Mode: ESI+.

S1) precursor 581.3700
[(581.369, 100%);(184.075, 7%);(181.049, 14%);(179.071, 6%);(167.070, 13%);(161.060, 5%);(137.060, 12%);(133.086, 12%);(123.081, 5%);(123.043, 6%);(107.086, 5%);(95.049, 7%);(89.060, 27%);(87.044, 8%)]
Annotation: Small ions: 107.086 C8H11+, 89.060 C4H9O2+, 87.044 C4H7O2+. Candidate ion formulas, none certain: C32H53O9+ (100% of fragment height). It comes off at 197 s.

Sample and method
Sample origin: Homo sapiens
MS platform: Q Exactive
Preparation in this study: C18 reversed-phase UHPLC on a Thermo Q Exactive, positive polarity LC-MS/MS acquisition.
Method: C18 RP-UHPLC, positive mode, Q Exactive
Material: feces
Dataset: ONR HumanStudy
Tags: Sleep
Repository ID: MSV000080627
